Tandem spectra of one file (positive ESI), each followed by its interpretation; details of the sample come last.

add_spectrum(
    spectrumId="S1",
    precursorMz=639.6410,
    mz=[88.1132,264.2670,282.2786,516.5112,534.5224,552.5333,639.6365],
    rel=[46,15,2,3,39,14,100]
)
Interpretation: Tentative formulas, best first: C40H83N2O3+ (score 0.27, explains 63%). Low-mass fragments fit 88.1132 C5H14N+. tR 422 s.

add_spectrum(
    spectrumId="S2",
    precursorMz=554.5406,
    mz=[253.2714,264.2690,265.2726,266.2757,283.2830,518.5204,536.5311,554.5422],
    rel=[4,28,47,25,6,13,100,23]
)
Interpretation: Ion formula probably C35H70NO3+. What was isolated is the M+2 isotope of that ion. tR 424 s.

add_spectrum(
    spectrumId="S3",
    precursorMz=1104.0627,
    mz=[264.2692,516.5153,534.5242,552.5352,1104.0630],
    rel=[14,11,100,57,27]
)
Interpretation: Ion formula probably C70H139N2O6+. Some main peaks are unassigned, so the spectrum may be mixed. tR 425 s.

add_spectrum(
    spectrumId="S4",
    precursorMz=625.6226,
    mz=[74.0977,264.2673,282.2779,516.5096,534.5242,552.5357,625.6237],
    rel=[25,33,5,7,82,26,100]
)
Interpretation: Reads as inorganic or metal-containing ion. A better scan would help confirm this. (p = 0.57). tR 427 s.

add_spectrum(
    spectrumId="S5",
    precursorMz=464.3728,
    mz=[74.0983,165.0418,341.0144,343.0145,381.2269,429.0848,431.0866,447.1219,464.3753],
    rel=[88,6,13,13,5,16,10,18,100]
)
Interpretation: Ion formula probably C28H50NO4+. A better scan would help confirm this. tR 446 s.

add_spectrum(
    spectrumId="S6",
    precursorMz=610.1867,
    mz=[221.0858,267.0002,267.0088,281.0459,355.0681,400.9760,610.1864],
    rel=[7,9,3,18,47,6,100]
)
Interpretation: Reads as siloxane background ion. (p = 0.95). tR 451 s.

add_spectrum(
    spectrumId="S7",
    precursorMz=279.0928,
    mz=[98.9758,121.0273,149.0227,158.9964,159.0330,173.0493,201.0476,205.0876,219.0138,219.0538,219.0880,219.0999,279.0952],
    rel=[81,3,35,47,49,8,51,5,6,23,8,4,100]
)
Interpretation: Ion formula C18H16OP+; adduct and structure open. Some main peaks are unassigned, so the spectrum may be mixed. tR 453 s.

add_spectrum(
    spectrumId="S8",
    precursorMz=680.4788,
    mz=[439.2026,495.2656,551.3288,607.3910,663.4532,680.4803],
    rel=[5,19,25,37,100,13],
    assignment=["C26H32O4P+","C30H40O4P+ (loss of C12H27N)","C34H48O4P+ (loss of C8H19N)","C38H56O4P+ (loss of C4H11N)","C42H64O4P+ (loss of NH3)","precursor"]
)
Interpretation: Likely Tris(2,4-di-tert-butylphenyl)phosphate, CC(C)(C)c1ccc(OP(=O)(Oc2ccc(C(C)(C)C)cc2C(C)(C)C)Oc2ccc(C(C)(C)C)cc2C(C)(C)C)c(C(C)(C)C)c1 (C42H63O4P, [M+NH4]+). Likely class: Organic phosphoric acids and derivatives. (p = 0.73). tR 453 s.
Chance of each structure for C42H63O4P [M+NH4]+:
- Tris(2,4-di-tert-butylphenyl)phosphate, CC(C)(C)c1ccc(OP(=O)(Oc2ccc(C(C)(C)C)cc2C(C)(C)C)Oc2ccc(C(C)(C)C)cc2C(C)(C)C)c(C(C)(C)C)c1, p=73%
- tris(3,5-ditert-butylphenyl) phosphate, CC(C)(C)c1cc(OP(=O)(Oc2cc(C(C)(C)C)cc(C(C)(C)C)c2)Oc2cc(C(C)(C)C)cc(C(C)(C)C)c2)cc(C(C)(C)C)c1, p=4%
- none of these, p=23%

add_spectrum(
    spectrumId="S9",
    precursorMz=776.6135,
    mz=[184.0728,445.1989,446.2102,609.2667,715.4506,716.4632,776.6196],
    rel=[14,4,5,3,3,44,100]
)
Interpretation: Ion formula probably C43H87NO8P+. A better scan would help confirm this. tR 454 s.

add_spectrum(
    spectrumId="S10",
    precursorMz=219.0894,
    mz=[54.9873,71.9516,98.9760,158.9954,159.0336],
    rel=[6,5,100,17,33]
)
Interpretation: Reads as metal adduct ion. (p = 0.71). tR 458 s.

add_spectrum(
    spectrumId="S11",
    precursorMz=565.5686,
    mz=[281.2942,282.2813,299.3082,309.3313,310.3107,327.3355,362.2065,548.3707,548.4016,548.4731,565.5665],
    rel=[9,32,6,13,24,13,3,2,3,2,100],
    assignment=["C18H37N2+","C18H36NO+","","","C20H40NO+","C20H43N2O+","","","","","precursor"]
)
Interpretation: Likely N-[2-(hexadecanoylamino)ethyl]octadecanamide, CCCCCCCCCCCCCCCCCC(=O)NCCNC(=O)CCCCCCCCCCCCCCC or a close isomer (C36H72N2O2, [M+H]+). Likely class: Fatty Acyls. (p = 0.73). tR 461 s.
Chance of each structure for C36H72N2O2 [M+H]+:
- N-[2-(hexadecanoylamino)ethyl]octadecanamide, CCCCCCCCCCCCCCCCCC(=O)NCCNC(=O)CCCCCCCCCCCCCCC, p=73%
- none of these, p=27%

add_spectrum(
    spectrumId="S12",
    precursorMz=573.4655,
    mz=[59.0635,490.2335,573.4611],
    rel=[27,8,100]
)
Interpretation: Ion formula C35H66KO3+; adduct and structure open. Another ion of the same compound would help confirm this. tR 461 s.

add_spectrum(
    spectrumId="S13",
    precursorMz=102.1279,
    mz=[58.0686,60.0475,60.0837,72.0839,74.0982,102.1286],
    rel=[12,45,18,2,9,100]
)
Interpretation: Ion formula probably C6H16N+. tR 462 s.

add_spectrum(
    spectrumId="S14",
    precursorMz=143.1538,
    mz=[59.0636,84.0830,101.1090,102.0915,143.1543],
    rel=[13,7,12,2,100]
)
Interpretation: Ion formula probably C8H19N2+. This spectrum alone may not be enough to confirm it. tR 463 s.

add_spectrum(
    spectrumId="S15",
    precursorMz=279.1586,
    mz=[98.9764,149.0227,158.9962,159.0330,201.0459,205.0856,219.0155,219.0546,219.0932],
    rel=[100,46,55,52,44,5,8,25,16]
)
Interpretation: Reads as calcium adduct ion (CaC10H27N2O4+). (p = 0.73). tR 463 s.

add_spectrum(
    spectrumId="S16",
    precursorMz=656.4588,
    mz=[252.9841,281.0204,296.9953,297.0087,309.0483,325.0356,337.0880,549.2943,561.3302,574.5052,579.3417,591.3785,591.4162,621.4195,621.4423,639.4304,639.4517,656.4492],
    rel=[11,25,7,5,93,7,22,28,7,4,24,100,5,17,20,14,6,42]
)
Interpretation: Neutral losses: NH3 to 639.4304, H2O + NH3 to 621.4195. tR 465 s.

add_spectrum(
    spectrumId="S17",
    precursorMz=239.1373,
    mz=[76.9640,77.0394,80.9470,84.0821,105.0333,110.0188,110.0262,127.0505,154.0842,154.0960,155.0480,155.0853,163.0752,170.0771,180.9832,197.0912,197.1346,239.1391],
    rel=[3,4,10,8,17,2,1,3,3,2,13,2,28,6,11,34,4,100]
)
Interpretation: Tentative formulas, best first: C12H19N2O3+ (score 0.12, explains 46%). Neutral losses: C3H6 to 197.0912. tR 468 s.

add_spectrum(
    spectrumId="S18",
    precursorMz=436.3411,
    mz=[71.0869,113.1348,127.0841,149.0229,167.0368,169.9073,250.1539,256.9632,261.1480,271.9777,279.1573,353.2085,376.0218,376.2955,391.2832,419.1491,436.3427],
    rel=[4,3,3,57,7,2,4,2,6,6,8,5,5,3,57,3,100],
    assignment=["","","","C8H5O3+","","","","","","","C16H23O4+ (loss of C10H23N)","","","","C24H39O4+ (loss of C2H7N)","","precursor"]
)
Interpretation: Ion formula C26H46NO4+; adduct and structure open. Likely class: Benzene and substituted derivatives. A better scan would help confirm this. (p = 0.94). tR 471 s.

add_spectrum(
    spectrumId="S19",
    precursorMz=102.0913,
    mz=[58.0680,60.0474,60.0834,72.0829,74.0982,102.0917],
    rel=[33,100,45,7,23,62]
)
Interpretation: Ion formula probably C5H12NO+. tR 473 s.

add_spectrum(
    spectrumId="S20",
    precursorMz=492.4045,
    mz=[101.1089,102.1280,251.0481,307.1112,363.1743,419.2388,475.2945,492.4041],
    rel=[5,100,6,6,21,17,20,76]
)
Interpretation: Tentative formulas, best first: C30H54NO4+ (score 0.18, explains 29%). Low-mass fragments fit 102.1280 C6H16N+. tR 476 s.

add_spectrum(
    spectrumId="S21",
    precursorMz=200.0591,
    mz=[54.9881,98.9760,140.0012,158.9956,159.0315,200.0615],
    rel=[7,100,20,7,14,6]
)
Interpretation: Reads as calcium adduct ion (CaC7H14NO3+). (p = 0.58). tR 479 s.

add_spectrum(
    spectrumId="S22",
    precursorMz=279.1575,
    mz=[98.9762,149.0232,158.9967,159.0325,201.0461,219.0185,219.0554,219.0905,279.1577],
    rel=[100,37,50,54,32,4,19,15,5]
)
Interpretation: Reads as calcium adduct ion (CaC10H27N2O4+). (p = 0.73). tR 484 s.

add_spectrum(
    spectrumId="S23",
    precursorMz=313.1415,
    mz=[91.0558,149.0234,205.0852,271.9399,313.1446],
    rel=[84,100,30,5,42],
    assignment=["","C8H5O3+ (loss of C11H16O)","C12H13O3+ (loss of C7H8O)","","precursor"]
)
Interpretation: Likely Benzyl butyl phthalate, CCCCOC(=O)c1ccccc1C(=O)OCc1ccccc1 or a close isomer (C19H20O4, [M+H]+). Likely class: Benzene and substituted derivatives. A better scan would help confirm this. (p = 0.74). tR 485 s.
Chance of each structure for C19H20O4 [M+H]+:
- Benzyl butyl phthalate, CCCCOC(=O)c1ccccc1C(=O)OCc1ccccc1, p=74%
- none of these, p=26%

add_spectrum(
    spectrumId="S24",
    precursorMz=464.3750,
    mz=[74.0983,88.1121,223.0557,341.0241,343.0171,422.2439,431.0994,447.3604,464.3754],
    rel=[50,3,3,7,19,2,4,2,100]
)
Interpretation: Ion formula probably C28H50NO4+. A better scan would help confirm this. tR 487 s.

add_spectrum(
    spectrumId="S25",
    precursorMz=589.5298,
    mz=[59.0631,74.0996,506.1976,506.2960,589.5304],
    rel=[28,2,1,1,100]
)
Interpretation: Ion formula C37H69N2O3+; adduct and structure open. Another ion of the same compound would help confirm this. tR 490 s.

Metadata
Run details: material: lipid standards; run type: standard; method: reversed-phase LC-MS, positive mode, QTOF
Dataset: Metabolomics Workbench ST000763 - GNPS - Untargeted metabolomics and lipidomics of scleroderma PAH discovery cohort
